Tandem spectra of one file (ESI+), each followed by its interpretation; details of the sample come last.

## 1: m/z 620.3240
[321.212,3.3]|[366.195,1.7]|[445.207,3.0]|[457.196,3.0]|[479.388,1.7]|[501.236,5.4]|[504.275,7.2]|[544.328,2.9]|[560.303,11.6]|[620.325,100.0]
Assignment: Precursor loses C2H4O2 to 560.303. Retention time: 1.7 min.

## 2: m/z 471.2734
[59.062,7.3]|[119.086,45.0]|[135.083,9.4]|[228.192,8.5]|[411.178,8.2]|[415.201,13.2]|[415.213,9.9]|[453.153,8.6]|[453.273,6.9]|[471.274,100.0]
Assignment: Small ions: 119.086 C9H11+. Retention time: 1.4 min.

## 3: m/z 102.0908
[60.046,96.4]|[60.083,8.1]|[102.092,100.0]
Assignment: Ion formula probably C5H12NO+. Retention time: 1.6 min.

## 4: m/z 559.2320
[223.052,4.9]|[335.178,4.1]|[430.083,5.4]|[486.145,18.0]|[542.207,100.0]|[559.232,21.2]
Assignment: Tentative formulas, best first: C25H39N2O10S+ (score 0.29, explains 96%). Precursor loses NH3 to 542.207. Retention time: 1.5 min.

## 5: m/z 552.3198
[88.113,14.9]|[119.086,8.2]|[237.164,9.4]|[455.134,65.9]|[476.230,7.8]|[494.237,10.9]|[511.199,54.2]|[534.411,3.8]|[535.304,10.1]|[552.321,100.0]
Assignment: Small ions: 119.086 C9H11+, 88.113 C5H14N+. Retention time: 2.0 min.

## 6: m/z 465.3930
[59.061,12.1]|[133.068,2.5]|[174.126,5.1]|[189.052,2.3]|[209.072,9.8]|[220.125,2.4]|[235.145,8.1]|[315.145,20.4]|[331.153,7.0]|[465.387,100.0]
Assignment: Ion formula probably C24H53N2O6+. This ion alone may not settle the call. Retention time: 1.7 min.

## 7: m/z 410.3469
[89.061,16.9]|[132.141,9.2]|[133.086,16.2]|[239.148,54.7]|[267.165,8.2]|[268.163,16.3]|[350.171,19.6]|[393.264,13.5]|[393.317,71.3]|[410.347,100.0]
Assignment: Small ions: 133.086 C6H13O3+, 89.061 C4H9O2+. Possible markers: 133.086 (polyethylene glycol unit), 89.061 (polyethylene glycol unit). Retention time: 1.4 min.

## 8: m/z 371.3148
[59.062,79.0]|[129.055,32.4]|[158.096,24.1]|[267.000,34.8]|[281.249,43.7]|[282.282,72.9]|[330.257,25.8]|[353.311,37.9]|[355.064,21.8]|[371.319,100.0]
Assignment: Ion formula probably C22H43O4+. The call may need more than this one scan. Retention time: 2.0 min.

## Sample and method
Study design: Aedes albopictus were reared under short-day (diapause-inducing) or long-day (diapause-averting) photoperiod. Eggs were snap-frozen 11 days after oviposition. The study compares metabolomic and lipidomic profiles of diapausing and non-diapausing eggs.
Method: QTOF positive mode
Run type: pooled QC
Data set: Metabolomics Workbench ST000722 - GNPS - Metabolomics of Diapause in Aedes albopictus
